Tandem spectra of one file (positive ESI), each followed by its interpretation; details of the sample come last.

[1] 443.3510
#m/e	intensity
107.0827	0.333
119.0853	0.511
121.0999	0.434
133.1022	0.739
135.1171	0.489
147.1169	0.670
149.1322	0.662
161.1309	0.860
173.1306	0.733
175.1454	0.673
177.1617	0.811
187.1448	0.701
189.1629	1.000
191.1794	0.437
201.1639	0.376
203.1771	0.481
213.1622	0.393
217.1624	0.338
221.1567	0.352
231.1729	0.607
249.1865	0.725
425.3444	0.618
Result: Ion formula probably C29H47O3+. A better scan would help confirm this. Elutes at 396 s.

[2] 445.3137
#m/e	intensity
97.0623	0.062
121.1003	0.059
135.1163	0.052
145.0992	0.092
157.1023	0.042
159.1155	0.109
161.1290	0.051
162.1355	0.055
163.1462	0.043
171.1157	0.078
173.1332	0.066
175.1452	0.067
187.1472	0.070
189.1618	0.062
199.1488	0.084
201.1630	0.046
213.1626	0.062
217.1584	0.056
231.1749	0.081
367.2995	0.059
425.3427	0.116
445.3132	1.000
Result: Low-mass fragments fit 171.1157 C13H15+, 159.1155 C12H15+, 135.1163 C10H15+, 121.1003 C9H13+. Formula: undetermined. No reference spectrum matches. Elutes at 398 s.

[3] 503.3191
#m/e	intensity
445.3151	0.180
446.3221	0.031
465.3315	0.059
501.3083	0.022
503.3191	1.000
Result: C24H48NaO9+; most likely C24H48O9 as [M+Na]+. No structure assigned. Elutes at 399 s.
Structure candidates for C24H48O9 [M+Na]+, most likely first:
- CCCCCCCCCCOCCOCCOCCOCCOCCOCCOCC(=O)O (0.45)
- not listed (0.55)
Peak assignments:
- 445.3151 C24H45O7+
- 503.3191 C24H48NaO9+ (precursor)

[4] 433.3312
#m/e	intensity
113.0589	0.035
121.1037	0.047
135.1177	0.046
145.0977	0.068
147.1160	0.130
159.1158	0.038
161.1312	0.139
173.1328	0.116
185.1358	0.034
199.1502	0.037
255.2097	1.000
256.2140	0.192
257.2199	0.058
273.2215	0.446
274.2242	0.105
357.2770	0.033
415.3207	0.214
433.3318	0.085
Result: Ion formula probably C27H45O4+. The call may need more than this one scan. Elutes at 426 s.
Peak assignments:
- 147.1160 C11H15+
- 161.1312 C12H17+
- 255.2097 C19H27+
- 433.3318 C27H45O4+ (precursor)

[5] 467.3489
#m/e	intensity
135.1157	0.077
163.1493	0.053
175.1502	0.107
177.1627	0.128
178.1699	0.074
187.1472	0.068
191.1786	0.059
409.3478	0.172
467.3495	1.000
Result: Ion formula probably C29H48NaO3+. Elutes at 432 s.
Peak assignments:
- 135.1157 C10H15+
- 177.1627 C13H21+
- 187.1472 C14H19+
- 191.1786 C14H23+
- 467.3495 C29H48NaO3+ (precursor)

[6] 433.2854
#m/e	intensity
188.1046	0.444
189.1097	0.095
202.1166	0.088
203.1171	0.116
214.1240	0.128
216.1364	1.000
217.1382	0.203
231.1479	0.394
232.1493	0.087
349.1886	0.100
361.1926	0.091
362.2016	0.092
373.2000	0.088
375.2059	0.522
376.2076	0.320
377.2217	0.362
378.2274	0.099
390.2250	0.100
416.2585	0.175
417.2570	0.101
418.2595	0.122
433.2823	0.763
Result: Likely CCOc1ccc2c(c1)C(C)=CC(C)(C)N2c1cc(OCC)cc2c1NC(C)(C)C=C2C (C28H36N2O2, [M+H]+). Class: Quinolines and derivatives. Elutes at 531 s.
Structure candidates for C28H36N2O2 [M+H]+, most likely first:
- CCOc1ccc2c(c1)C(C)=CC(C)(C)N2c1cc(OCC)cc2c1NC(C)(C)C=C2C (0.71)
- not listed (0.29)
Peak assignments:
- 203.1171 C12H15N2O+
- 216.1364 C14H18NO+
- 231.1479 C14H19N2O+
- 349.1886 C22H25N2O2+
- 375.2059 C24H27N2O2+
- 377.2217 C24H29N2O2+
- 418.2595 C27H34N2O2+•
- 433.2823 C28H37N2O2+ (precursor)

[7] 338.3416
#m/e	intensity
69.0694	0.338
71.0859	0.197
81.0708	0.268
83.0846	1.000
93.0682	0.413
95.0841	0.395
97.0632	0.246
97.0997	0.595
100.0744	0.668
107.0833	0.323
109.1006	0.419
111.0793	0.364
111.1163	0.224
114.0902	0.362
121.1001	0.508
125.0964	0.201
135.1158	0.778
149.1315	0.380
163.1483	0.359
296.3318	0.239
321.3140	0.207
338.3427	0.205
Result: C22H44NO+; most likely C22H43NO as [M+H]+. No structure assigned. Elutes at 552 s.
Peak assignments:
- 69.0694 C5H9+
- 71.0859 C5H11+
- 83.0846 C6H11+
- 95.0841 C7H11+
- 97.0997 C7H13+
- 100.0744 C5H10NO+
- 109.1006 C8H13+
- 111.0793 C7H11O+
- 111.1163 C8H15+
- 114.0902 C6H12NO+
- 121.1001 C9H13+
- 135.1158 C10H15+
- 149.1315 C11H17+
- 321.3140 C22H41O+
- 338.3427 C22H44NO+ (precursor)

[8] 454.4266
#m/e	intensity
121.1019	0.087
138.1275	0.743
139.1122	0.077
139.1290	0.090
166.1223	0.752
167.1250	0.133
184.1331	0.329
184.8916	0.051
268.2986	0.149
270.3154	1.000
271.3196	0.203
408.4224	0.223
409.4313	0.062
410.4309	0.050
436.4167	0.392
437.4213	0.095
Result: [M+H]+ of C28H55NO3; a weak lead is 10-(octadecylamino)-10-oxodecanoic acid, CCCCCCCCCCCCCCCCCCNC(=O)CCCCCCCCC(=O)O or something close to it. Elutes at 553 s.
Structure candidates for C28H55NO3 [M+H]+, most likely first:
- 10-(octadecylamino)-10-oxodecanoic acid, CCCCCCCCCCCCCCCCCCNC(=O)CCCCCCCCC(=O)O (0.68)
- not listed (0.32)
Peak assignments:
- 138.1275 C9H16N+
- 166.1223 C10H16NO+
- 184.1331 C10H18NO2+
- 268.2986 C18H38N+
- 270.3154 C18H40N+

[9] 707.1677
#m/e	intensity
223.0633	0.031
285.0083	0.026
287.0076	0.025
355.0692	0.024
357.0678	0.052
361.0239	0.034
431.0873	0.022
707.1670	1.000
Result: Reads as siloxane background ion. A better scan would help confirm this. Elutes at 574 s.

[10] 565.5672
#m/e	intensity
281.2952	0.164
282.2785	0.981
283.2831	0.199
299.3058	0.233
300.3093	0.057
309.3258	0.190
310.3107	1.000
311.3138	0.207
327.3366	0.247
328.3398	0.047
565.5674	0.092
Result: Ion formula probably C36H73N2O2+. The call may need more than this one scan. Elutes at 581 s.

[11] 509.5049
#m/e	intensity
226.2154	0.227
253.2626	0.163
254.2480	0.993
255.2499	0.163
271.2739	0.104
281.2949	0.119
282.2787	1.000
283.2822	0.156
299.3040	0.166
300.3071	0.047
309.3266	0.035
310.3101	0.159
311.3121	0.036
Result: [M+H]+ of C32H64N2O2; a weak lead is N-[2-(tetradecanoylamino)ethyl]hexadecanamide, CCCCCCCCCCCCCCCC(=O)NCCNC(=O)CCCCCCCCCCCCC or something close to it. Elutes at 638 s.
Structure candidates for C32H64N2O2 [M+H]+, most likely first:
- N-[2-(tetradecanoylamino)ethyl]hexadecanamide, CCCCCCCCCCCCCCCC(=O)NCCNC(=O)CCCCCCCCCCCCC (0.50)
- not listed (0.50)
Peak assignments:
- 226.2154 C14H28NO+
- 253.2626 C16H33N2+
- 271.2739 C16H35N2O+
- 281.2949 C18H37N2+
- 282.2787 C18H36NO+
- 299.3040 C18H39N2O+
- 310.3101 C20H40NO+

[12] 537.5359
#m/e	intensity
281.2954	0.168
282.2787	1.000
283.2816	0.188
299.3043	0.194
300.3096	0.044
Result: [M+H]+ of C34H68N2O2; a weak lead is N-[2-(hexadecanoylamino)ethyl]hexadecanamide, CCCCCCCCCCCCCCCC(=O)NCCNC(=O)CCCCCCCCCCCCCCC or something close to it. Elutes at 683 s.
Structure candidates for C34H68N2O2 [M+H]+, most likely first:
- N-[2-(hexadecanoylamino)ethyl]hexadecanamide, CCCCCCCCCCCCCCCC(=O)NCCNC(=O)CCCCCCCCCCCCCCC (0.68)
- not listed (0.32)
Peak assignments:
- 282.2787 C18H36NO+
- 299.3043 C18H39N2O+

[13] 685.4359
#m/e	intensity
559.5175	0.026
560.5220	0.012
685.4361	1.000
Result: The ion is C42H63NaO4P+. This ion alone may not settle the call. Elutes at 685 s.

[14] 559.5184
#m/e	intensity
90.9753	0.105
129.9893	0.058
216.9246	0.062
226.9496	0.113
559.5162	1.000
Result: Reads as inorganic or metal-containing ion. Elutes at 716 s.

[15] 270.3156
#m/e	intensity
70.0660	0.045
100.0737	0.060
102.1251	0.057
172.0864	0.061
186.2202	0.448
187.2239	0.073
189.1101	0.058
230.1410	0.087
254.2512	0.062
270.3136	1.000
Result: The ion is C18H40N+. A better scan would help confirm this. Elutes at 728 s.

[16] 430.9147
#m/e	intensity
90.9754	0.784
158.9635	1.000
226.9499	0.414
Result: Reads as salt cluster ion (C6H6O12Na7+). Elutes at 728 s.

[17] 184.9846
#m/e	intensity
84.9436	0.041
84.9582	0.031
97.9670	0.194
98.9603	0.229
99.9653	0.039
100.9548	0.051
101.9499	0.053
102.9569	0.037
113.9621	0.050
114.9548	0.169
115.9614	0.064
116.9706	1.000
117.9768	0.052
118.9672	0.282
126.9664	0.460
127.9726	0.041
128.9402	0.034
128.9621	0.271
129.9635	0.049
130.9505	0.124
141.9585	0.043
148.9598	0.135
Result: Reads as inorganic or metal-containing ion. Elutes at 733 s.

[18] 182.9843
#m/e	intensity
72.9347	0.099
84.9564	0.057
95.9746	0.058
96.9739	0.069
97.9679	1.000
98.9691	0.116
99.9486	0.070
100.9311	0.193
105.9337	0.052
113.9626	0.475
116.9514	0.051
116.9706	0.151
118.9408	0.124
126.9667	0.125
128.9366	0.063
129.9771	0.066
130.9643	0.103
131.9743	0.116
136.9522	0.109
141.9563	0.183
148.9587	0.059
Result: Reads as inorganic or metal-containing ion. Elutes at 744 s.

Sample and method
Organism: Mus musculus
Acquired on: maXis
Run details: material: fecal pellet; genotype: ChAT-Cre; time: post-injection day 5; extract: 50% methanol; treatment: control (no stimulation); method: C18 UHPLC maXis positive; latitude and longitude as deposited: 34.15 N, 118.14 W
Study: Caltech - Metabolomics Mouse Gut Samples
